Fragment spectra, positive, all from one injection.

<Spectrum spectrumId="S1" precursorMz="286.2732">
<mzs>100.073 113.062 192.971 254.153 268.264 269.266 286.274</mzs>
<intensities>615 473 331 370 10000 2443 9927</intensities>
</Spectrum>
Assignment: Likely formula C17H35NO2 ([M+H]+, ion C17H36NO2+). A better scan would help confirm this. Observed at 6.0 min.
Fragment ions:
286.274 C17H36NO2+ (precursor)
268.264 C17H34NO+

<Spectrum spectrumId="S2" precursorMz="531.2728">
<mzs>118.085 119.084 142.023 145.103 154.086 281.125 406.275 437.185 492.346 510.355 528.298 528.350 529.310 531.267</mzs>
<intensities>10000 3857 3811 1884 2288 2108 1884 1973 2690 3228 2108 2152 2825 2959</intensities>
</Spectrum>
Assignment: By mass alone: 154.086 C8H12NO2+. No confident formula. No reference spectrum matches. Observed at 6.1 min.

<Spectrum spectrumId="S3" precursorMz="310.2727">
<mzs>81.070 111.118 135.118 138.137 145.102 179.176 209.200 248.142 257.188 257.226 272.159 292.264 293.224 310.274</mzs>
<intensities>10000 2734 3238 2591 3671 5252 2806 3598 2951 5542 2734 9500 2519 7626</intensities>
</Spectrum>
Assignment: Best ion formula, uncertain: C19H36NO2+. Observed at 6.3 min.

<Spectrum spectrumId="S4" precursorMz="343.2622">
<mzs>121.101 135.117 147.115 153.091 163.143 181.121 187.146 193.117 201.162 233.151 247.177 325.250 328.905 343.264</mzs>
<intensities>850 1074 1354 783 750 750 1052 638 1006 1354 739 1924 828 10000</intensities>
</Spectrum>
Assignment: Composition C23H35O2+; not identified further. Observed at 5.9 min.

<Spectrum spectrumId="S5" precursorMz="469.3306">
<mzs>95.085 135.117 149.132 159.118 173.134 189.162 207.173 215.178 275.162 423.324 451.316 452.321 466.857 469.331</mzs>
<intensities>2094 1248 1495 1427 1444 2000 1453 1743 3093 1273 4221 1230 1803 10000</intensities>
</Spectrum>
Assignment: Best ion formula, uncertain: C30H45O4+. A better scan would help confirm this. Observed at 5.9 min.

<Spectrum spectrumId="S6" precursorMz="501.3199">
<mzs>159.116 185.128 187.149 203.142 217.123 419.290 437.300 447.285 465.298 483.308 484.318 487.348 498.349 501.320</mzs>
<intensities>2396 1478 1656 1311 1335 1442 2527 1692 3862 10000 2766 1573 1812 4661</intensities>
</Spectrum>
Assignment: Composition C30H45O6+; not identified further. A better scan would help confirm this. Observed at 5.9 min.
Ranked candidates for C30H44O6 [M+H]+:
0.13 Ganolucidic acid D, CC(=CC(O)CC(C)C1CC(O)C2(C)C3=C(C(=O)CC12C)C1(C)CCC(=O)C(C)(C)C1CC3)C(=O)O
0.05 3,19-Dihydroxy-6,23-dioxo-12-ursen-28-oic acid, CC1CCC2(C(=O)O)CCC3(C)C(=CCC4C5(C)CCC(O)C(C)(C=O)C5C(=O)CC43C)C2C1(C)O
0.82 something else
Fragment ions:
501.320 C30H45O6+ (precursor)
484.318 C30H44O5+•
483.308 C30H43O5+
465.298 C30H41O4+
203.142 C14H19O+
187.149 C14H19+
159.116 C12H15+

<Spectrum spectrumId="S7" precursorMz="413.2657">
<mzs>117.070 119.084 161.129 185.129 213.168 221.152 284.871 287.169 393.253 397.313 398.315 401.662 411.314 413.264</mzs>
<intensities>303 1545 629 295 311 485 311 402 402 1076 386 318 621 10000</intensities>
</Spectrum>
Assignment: Best ion formula, uncertain: C24H38NaO4+. Observed at 6.0 min.

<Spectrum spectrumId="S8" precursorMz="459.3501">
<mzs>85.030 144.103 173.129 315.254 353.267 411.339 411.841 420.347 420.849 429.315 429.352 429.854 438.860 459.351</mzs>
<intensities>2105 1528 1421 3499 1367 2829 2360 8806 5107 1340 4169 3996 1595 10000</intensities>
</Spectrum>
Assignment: No confident formula. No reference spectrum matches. Observed at 6.0 min.

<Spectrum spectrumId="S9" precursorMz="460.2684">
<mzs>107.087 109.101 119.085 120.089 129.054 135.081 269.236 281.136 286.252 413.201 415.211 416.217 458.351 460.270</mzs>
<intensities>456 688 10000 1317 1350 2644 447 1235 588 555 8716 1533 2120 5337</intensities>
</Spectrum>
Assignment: Precursor loses C2H7N to 415.211. By mass alone: 129.054 C6H9O3+, 119.085 C9H11+, 109.101 C8H13+. No confident formula. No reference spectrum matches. Observed at 6.1 min.

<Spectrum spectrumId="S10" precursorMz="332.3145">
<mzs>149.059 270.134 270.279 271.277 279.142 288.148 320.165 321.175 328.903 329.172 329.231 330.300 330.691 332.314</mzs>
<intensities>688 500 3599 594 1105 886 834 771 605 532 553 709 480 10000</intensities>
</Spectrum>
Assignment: Composition C19H42NO3+; not identified further. A better scan would help confirm this. Observed at 5.9 min.

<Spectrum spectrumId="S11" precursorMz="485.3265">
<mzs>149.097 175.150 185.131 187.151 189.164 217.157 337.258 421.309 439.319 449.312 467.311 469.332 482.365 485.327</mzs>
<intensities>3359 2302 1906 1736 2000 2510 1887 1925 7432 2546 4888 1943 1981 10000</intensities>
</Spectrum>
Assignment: Best ion formula, uncertain: C30H45O5+. Observed at 6.3 min.

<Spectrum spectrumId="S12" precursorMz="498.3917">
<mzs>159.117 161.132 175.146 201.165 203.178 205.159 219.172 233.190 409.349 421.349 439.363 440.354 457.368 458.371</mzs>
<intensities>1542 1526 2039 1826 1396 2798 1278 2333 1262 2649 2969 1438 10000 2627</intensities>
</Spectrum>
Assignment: By mass alone: 161.132 C12H17+, 159.117 C12H15+. Candidate ion formulas, none certain: C32H52NO3+ (score 0.14, explains 44%). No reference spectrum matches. Observed at 6.2 min.

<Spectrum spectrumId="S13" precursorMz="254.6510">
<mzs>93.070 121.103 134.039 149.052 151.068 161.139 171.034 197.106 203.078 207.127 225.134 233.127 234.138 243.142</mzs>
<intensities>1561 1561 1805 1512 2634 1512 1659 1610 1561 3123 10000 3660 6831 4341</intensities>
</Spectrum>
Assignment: No confident formula. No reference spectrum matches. Observed at 6.5 min.

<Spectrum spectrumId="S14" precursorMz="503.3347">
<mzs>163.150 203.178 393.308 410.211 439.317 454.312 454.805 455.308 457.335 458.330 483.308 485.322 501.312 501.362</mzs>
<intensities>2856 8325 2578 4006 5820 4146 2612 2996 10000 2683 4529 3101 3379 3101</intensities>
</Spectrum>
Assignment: Best ion formula, uncertain: C30H47O6+. Observed at 6.2 min.

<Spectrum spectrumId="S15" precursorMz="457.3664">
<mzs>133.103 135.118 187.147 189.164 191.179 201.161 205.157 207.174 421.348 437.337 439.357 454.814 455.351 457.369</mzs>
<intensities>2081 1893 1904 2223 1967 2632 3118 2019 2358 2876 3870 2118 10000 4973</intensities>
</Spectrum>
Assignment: Likely formula C30H48O3 ([M+H]+, ion C30H49O3+). Observed at 6.2 min.

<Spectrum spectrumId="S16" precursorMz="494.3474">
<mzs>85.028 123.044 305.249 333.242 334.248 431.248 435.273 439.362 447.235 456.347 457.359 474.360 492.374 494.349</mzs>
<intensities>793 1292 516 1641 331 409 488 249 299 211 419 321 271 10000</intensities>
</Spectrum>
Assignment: Best ion formula, uncertain: C28H48NO6+. Observed at 5.8 min.
Fragment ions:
494.349 C28H48NO6+ (precursor)
435.273 C25H39O6+
333.242 C21H33O3+
123.044 C7H7O2+
85.028 C4H5O2+

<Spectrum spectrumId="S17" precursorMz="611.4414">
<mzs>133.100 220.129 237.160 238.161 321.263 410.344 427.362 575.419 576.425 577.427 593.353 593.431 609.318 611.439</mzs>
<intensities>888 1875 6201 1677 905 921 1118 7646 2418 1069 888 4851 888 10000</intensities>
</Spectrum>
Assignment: Best ion formula, uncertain: C37H59N2O5+. Observed at 6.2 min.
Fragment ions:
611.439 C37H59N2O5+ (precursor)
593.431 C37H57N2O4+
575.419 C37H55N2O3+
321.263 C17H37O5+
237.160 C13H21N2O2+
133.100 C10H13+

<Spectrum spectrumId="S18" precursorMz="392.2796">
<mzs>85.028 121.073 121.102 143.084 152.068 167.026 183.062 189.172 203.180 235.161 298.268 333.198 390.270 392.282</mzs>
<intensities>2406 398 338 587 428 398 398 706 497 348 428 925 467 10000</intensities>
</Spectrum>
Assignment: By mass alone: 85.028 C4H5O2+. No confident formula. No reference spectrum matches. Observed at 6.3 min.

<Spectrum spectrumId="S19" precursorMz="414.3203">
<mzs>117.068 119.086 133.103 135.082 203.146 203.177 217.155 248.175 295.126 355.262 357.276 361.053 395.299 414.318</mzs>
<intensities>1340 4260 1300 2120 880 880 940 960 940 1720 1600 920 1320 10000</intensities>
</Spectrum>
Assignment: Best ion formula, uncertain: C23H44NO5+. Observed at 6.3 min.

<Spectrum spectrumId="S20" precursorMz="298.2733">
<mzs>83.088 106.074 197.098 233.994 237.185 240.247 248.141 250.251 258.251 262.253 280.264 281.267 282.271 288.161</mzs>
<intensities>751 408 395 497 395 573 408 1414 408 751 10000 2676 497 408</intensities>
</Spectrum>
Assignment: Likely formula C18H35NO2 ([M+H]+, ion C18H36NO2+). A better scan would help confirm this. Observed at 6.3 min.
Fragment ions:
280.264 C18H34NO+

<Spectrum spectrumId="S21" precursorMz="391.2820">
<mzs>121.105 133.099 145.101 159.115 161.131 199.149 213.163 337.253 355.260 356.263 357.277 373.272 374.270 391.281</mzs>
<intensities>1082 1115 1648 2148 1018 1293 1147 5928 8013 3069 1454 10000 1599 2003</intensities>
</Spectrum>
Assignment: Best ion formula, uncertain: C24H39O4+. A better scan would help confirm this. Observed at 5.8 min.

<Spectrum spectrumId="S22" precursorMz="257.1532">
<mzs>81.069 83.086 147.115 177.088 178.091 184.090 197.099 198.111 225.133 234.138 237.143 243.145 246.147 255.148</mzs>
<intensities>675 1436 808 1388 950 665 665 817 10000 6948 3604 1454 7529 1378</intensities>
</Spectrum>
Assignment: By mass alone: 83.086 C6H11+, 81.069 C6H9+. No confident formula. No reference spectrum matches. Observed at 6.4 min.

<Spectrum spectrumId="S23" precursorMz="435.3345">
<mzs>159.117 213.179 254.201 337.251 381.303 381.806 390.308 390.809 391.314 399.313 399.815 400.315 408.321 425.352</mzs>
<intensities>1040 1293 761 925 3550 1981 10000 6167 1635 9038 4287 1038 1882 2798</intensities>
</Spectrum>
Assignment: Precursor loses 2 H2O to 399.313, 3 H2O to 381.303. By mass alone: 159.117 C12H15+. No confident formula. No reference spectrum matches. Observed at 6.2 min.

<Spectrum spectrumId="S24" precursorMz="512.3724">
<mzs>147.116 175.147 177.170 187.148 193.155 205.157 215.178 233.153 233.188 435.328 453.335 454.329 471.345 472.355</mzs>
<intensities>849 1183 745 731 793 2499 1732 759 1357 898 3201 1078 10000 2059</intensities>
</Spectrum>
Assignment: Best ion formula, uncertain: C32H50NO4+. Another ion of the same compound would help confirm this. Observed at 6.1 min.
Fragment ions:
472.355 C30H48O4+•
471.345 C30H47O4+
454.329 C29H44NO3+
453.335 C30H45O3+
233.153 C15H21O2+
187.148 C14H19+
175.147 C13H19+
147.116 C11H15+

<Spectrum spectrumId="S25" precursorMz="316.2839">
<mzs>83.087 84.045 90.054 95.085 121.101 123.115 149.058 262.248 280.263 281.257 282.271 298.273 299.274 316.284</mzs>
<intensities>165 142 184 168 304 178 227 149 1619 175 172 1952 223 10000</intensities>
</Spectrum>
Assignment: Likely formula C18H37NO3 ([M+H]+, ion C18H38NO3+). Observed at 6.0 min.
Fragment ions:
316.284 C18H38NO3+ (precursor)
298.273 C18H36NO2+
280.263 C18H34NO+
121.101 C9H13+
95.085 C7H11+
90.054 C3H8NO2+
84.045 C4H6NO+

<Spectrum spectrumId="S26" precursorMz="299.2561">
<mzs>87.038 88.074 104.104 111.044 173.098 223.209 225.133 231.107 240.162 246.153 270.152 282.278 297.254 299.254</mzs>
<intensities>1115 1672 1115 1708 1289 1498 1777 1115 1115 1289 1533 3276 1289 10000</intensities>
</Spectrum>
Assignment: No confident formula. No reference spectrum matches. Observed at 6.5 min.

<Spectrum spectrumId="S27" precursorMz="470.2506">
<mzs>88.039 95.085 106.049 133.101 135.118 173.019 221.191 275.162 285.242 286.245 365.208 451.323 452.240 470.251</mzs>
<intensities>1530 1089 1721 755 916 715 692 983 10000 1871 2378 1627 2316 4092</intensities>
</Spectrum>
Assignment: A weak lead: LPS 14:0, C20H40NO9P, [M+H]+. Observed at 6.2 min.
Fragment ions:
470.251 C20H41NO9P+ (precursor)
452.240 C20H39NO8P+
365.208 C17H34O6P+
285.242 C17H33O3+
275.162 C17H23O3+
133.101 C10H13+
106.049 C3H8NO3+
95.085 C7H11+
88.039 C3H6NO2+

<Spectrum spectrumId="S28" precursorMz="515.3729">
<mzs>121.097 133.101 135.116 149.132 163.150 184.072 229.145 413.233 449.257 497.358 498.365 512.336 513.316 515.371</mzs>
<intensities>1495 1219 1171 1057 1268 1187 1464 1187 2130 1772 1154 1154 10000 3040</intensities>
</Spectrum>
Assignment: Best ion formula, uncertain: C32H51O5+. Some main peaks are unassigned, so the spectrum may be mixed. Observed at 6.4 min.

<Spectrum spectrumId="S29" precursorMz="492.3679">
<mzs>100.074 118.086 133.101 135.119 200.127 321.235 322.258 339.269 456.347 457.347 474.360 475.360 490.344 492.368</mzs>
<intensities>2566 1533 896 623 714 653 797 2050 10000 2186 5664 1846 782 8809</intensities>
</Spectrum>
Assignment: Precursor loses 2 H2O to 456.347. By mass alone: 133.101 C10H13+, 118.086 C5H12NO2+. No confident formula. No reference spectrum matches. Observed at 5.9 min.

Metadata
Organism: Mus musculus
MS platform: Bruker impact HD (Q-TOF)
Sample: material: feces; time: embryonic day 17.5
Study: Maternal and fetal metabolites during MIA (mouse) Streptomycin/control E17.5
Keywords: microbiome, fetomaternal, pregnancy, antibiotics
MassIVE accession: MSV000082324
